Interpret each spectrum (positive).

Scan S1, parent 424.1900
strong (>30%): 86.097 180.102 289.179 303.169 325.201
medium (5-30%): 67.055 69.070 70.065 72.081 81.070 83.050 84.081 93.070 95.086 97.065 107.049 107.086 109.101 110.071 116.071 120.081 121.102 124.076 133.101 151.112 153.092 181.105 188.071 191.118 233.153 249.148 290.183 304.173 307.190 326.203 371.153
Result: By mass alone: 153.092 C9H13O2+, 133.101 C10H13+, 120.081 C8H10N+, 116.071 C5H10NO2+, 109.101 C8H13+, 107.086 C8H11+, 95.086 C7H11+, 93.070 C7H9+, 86.097 C5H12N+, 84.081 C5H10N+, 81.070 C6H9+, 72.081 C4H10N+, 70.065 C4H8N+, 69.070 C5H9+, 67.055 C5H7+. Formula candidates: C20H30N3O5S+ (100% of fragment height). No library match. Eluted at 2.8 min.

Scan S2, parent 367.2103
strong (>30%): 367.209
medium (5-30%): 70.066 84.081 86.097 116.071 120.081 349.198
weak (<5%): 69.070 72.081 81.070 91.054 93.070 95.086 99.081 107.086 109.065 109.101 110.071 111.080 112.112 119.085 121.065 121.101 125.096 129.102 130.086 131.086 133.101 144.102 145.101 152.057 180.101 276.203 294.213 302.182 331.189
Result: By mass alone: 145.101 C11H13+, 133.101 C10H13+, 131.086 C10H11+, 120.081 C8H10N+, 119.085 C9H11+, 116.071 C5H10NO2+, 112.112 C7H14N+, 109.101 C8H13+, 107.086 C8H11+, 95.086 C7H11+, 93.070 C7H9+, 91.054 C7H7+, 86.097 C5H12N+, 84.081 C5H10N+, 81.070 C6H9+, 72.081 C4H10N+, 70.066 C4H8N+, 69.070 C5H9+. No formula scored well. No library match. Eluted at 2.8 min.

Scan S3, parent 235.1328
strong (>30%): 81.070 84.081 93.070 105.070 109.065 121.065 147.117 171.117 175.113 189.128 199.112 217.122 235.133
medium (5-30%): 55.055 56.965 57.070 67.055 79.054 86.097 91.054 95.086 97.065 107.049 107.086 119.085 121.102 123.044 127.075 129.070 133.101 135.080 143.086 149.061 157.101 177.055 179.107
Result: Precursor loses H2O to 217.122, 2 H2O to 199.112, C2H4O2 to 175.113, CH2O2 + H2O to 171.117. By mass alone: 171.117 C13H15+, 157.101 C12H13+, 147.117 C11H15+, 143.086 C11H11+, 133.101 C10H13+, 129.070 C10H9+, 119.085 C9H11+, 107.086 C8H11+, 105.070 C8H9+, 95.086 C7H11+, 93.070 C7H9+, 91.054 C7H7+, 86.097 C5H12N+, 84.081 C5H10N+, 81.070 C6H9+, 79.054 C6H7+, 67.055 C5H7+, 57.070 C4H9+, 55.055 C4H7+. No formula scored well. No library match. Eluted at 2.7 min.

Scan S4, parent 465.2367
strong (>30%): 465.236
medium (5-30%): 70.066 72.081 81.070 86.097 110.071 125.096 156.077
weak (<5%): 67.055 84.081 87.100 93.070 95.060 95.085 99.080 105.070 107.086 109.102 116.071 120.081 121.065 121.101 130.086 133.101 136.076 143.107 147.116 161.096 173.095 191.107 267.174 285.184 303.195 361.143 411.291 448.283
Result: Likely formula C25H34N2O5 ([M+Na]+, ion C25H34N2NaO5+). This ion alone may not settle the call. Confidence 0.76. Eluted at 2.8 min.
Fragment ions: m/z 67.055 C5H7+; m/z 70.066 C4H8N+; m/z 72.081 C4H10N+; m/z 81.070 C6H9+; m/z 84.081 C5H10N+; m/z 86.097 C5H12N+; m/z 93.070 C7H9+; m/z 95.060 C5H7N2+; m/z 95.085 C7H11+; m/z 99.080 C6H11O+; m/z 105.070 C8H9+; m/z 107.086 C8H11+; m/z 109.102 C8H13+; m/z 116.071 C5H10NO2+; m/z 120.081 C8H10N+; m/z 121.065 C8H9O+; m/z 125.096 C8H13O+; m/z 130.086 C6H12NO2+; m/z 133.101 C10H13+; m/z 136.076 C8H10NO+; m/z 143.107 C8H15O2+; m/z 147.116 C11H15+; m/z 161.096 C11H13O+; m/z 173.095 C12H13O+; m/z 191.107 C12H15O2+; m/z 267.174 C19H23O+; m/z 465.236 precursor

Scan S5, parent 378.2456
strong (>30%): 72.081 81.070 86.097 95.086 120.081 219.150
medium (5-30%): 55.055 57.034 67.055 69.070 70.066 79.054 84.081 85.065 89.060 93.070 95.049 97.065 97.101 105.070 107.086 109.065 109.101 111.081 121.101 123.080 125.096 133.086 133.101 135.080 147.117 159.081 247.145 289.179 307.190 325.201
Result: By mass alone: 147.117 C11H15+, 133.101 C10H13+, 120.081 C8H10N+, 109.101 C8H13+, 107.086 C8H11+, 105.070 C8H9+, 97.101 C7H13+, 95.086 C7H11+, 93.070 C7H9+, 89.060 C4H9O2+, 86.097 C5H12N+, 84.081 C5H10N+, 81.070 C6H9+, 79.054 C6H7+, 72.081 C4H10N+, 70.066 C4H8N+, 69.070 C5H9+, 67.055 C5H7+, 57.034 C3H5O+, 55.055 C4H7+. No formula scored well. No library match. Eluted at 2.7 min.

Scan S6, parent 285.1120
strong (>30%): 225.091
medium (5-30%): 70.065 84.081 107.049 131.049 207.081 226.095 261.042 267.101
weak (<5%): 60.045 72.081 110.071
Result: Precursor loses H2O to 267.101, C2H4O2 to 225.091. By mass alone: 84.081 C5H10N+, 70.065 C4H8N+. No formula scored well. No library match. Eluted at 2.8 min.

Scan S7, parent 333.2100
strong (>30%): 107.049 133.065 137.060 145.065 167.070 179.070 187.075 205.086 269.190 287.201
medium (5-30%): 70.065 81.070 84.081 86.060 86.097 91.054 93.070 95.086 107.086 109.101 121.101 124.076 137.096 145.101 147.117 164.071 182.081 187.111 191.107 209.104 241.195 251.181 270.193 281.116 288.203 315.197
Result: By mass alone: 147.117 C11H15+, 145.101 C11H13+, 109.101 C8H13+, 107.086 C8H11+, 95.086 C7H11+, 93.070 C7H9+, 91.054 C7H7+, 86.097 C5H12N+, 86.060 C4H8NO+, 84.081 C5H10N+, 81.070 C6H9+, 70.065 C4H8N+. No formula scored well. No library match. Eluted at 2.7 min.

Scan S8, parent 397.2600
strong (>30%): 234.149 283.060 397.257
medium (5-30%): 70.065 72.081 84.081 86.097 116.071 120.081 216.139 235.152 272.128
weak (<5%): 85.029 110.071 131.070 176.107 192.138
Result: By mass alone: 120.081 C8H10N+, 116.071 C5H10NO2+, 86.097 C5H12N+, 85.029 C4H5O2+, 84.081 C5H10N+, 72.081 C4H10N+, 70.065 C4H8N+. No formula scored well. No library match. Eluted at 2.8 min.

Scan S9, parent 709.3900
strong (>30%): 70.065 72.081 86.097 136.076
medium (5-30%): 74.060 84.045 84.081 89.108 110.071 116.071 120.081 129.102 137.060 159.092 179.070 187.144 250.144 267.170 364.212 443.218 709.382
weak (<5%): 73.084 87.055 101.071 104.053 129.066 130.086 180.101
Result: By mass alone: 159.092 C10H11N2+, 120.081 C8H10N+, 116.071 C5H10NO2+, 89.108 C4H13N2+, 86.097 C5H12N+, 84.081 C5H10N+, 84.045 C4H6NO+, 74.060 C3H8NO+, 72.081 C4H10N+, 70.065 C4H8N+. No formula scored well. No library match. Eluted at 2.8 min.

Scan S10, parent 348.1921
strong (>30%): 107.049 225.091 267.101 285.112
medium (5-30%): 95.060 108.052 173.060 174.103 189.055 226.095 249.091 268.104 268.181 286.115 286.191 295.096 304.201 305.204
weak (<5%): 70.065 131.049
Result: Precursor loses CO2 to 304.201. By mass alone: 95.060 C5H7N2+. Formula candidates: C18H26N3O4+ (85% of fragment height). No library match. Eluted at 2.8 min.

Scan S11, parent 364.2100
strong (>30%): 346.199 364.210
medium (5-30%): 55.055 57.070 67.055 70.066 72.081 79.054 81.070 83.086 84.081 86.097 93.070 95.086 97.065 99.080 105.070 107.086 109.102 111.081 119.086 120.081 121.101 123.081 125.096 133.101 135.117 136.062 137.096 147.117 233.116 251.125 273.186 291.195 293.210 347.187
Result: Likely formula C18H31NO5 ([M+Na]+, ion C18H31NNaO5+). A better scan would help confirm this. Confidence 0.92. Eluted at 2.8 min.
Fragment ions: m/z 55.055 C4H7+; m/z 57.070 C4H9+; m/z 67.055 C5H7+; m/z 70.066 C4H8N+; m/z 72.081 C4H10N+; m/z 79.054 C6H7+; m/z 81.070 C6H9+; m/z 83.086 C6H11+; m/z 84.081 C5H10N+; m/z 86.097 C5H12N+; m/z 93.070 C7H9+; m/z 95.086 C7H11+; m/z 97.065 C6H9O+; m/z 99.080 C6H11O+; m/z 105.070 C8H9+; m/z 107.086 C8H11+; m/z 109.102 C8H13+; m/z 111.081 C7H11O+; m/z 119.086 C9H11+; m/z 120.081 C8H10N+; m/z 123.081 C8H11O+; m/z 125.096 C8H13O+; m/z 133.101 C10H13+; m/z 135.117 C10H15+; m/z 137.096 C9H13O+; m/z 147.117 C11H15+; m/z 233.116 C12H18NaO3+; m/z 251.125 C12H20NaO4+; m/z 273.186 C18H25O2+; m/z 346.199 C18H29NNaO4+; m/z 364.210 precursor

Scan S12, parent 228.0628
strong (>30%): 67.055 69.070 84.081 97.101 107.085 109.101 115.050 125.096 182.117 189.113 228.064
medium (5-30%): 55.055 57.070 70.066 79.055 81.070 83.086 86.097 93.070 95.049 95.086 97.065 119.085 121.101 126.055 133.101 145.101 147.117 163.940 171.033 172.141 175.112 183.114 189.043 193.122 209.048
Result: Composition C11H11NNaO3+; not identified further. This ion alone may not settle the call. Eluted at 2.8 min.

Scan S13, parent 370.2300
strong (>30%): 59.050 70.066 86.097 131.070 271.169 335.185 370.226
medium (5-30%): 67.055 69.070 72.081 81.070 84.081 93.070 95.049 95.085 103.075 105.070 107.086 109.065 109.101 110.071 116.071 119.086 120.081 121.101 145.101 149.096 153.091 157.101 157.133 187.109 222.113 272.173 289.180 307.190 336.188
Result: By mass alone: 157.101 C12H13+, 145.101 C11H13+, 120.081 C8H10N+, 119.086 C9H11+, 116.071 C5H10NO2+, 109.101 C8H13+, 107.086 C8H11+, 105.070 C8H9+, 95.085 C7H11+, 93.070 C7H9+, 86.097 C5H12N+, 84.081 C5H10N+, 81.070 C6H9+, 72.081 C4H10N+, 70.066 C4H8N+, 69.070 C5H9+, 67.055 C5H7+, 59.050 C3H7O+. No formula scored well. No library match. Eluted at 2.8 min.

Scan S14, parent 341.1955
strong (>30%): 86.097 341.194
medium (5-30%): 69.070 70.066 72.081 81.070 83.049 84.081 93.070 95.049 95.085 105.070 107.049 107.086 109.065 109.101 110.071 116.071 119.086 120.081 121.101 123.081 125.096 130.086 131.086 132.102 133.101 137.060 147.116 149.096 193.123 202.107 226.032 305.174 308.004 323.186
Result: Precursor loses H2O to 323.186, 2 H2O to 305.174. By mass alone: 147.116 C11H15+, 133.101 C10H13+, 131.086 C10H11+, 120.081 C8H10N+, 119.086 C9H11+, 116.071 C5H10NO2+, 109.101 C8H13+, 107.086 C8H11+, 105.070 C8H9+, 95.085 C7H11+, 93.070 C7H9+, 86.097 C5H12N+, 84.081 C5H10N+, 81.070 C6H9+, 72.081 C4H10N+, 70.066 C4H8N+, 69.070 C5H9+. No formula scored well. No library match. Eluted at 2.8 min.

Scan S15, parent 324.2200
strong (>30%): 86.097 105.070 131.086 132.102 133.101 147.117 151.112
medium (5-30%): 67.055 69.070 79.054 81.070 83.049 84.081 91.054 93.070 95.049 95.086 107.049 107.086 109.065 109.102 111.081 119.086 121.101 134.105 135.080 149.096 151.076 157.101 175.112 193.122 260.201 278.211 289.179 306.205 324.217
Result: Likely formula C18H29NO4 ([M+H]+, ion C18H30NO4+). Confidence 0.75. Eluted at 2.8 min.
Fragment ions: m/z 67.055 C5H7+; m/z 69.070 C5H9+; m/z 79.054 C6H7+; m/z 81.070 C6H9+; m/z 83.049 C5H7O+; m/z 84.081 C5H10N+; m/z 86.097 C5H12N+; m/z 91.054 C7H7+; m/z 93.070 C7H9+; m/z 95.049 C6H7O+; m/z 95.086 C7H11+; m/z 105.070 C8H9+; m/z 107.049 C7H7O+; m/z 107.086 C8H11+; m/z 109.065 C7H9O+; m/z 109.102 C8H13+; m/z 111.081 C7H11O+; m/z 119.086 C9H11+; m/z 131.086 C10H11+; m/z 132.102 C6H14NO2+; m/z 133.101 C10H13+; m/z 135.080 C9H11O+; m/z 147.117 C11H15+; m/z 149.096 C10H13O+; m/z 151.076 C9H11O2+; m/z 151.112 C10H15O+; m/z 157.101 C12H13+; m/z 175.112 C12H15O+; m/z 193.122 C12H17O2+; m/z 260.201 C17H26NO+; m/z 278.211 C17H28NO2+; m/z 289.179 C18H25O3+; m/z 306.205 C18H28NO3+; m/z 324.217 precursor

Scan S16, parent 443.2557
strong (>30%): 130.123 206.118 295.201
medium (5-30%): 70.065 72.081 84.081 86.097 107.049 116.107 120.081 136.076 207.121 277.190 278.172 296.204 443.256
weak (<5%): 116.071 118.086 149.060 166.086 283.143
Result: Likely formula C25H34N2O5 ([M+H]+, ion C25H35N2O5+). Confidence 0.80. Eluted at 2.8 min.
Candidates for C25H34N2O5 [M+H]+, with the chance of each: 0.18 O=C(CCc1ccc(O)cc1)NCCCN(CCCCO)C(=O)CCc1ccc(O)cc1 (in silico); 0.82 other
Fragment ions: m/z 70.065 C4H8N+; m/z 72.081 C4H10N+; m/z 84.081 C5H10N+; m/z 86.097 C5H12N+; m/z 107.049 C7H7O+; m/z 116.071 C5H10NO2+; m/z 116.107 C6H14NO+; m/z 118.086 C5H12NO2+; m/z 120.081 C8H10N+; m/z 130.123 C7H16NO+; m/z 136.076 C8H10NO+; m/z 149.060 C9H9O2+; m/z 166.086 C9H12NO2+; m/z 206.118 C12H16NO2+; m/z 277.190 C16H25N2O2+; m/z 283.143 C17H19N2O2+; m/z 295.201 C16H27N2O3+; m/z 443.256 precursor

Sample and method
Organism or sample type: Mus musculus
Instrument: Q Exactive
Preparation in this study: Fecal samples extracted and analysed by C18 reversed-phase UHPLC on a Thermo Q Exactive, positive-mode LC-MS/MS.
Treatment: control (no sleep disruption)
Medium: regular chow diet
Time: day 2 of sleep disruption
Material: feces
Method: C18 RP UHPLC, Q Exactive, positive mode
Latitude and longitude as deposited: 42.06 N, 87.67 W
Strain: C57BL/6N
Dataset: ONR MouseStudy
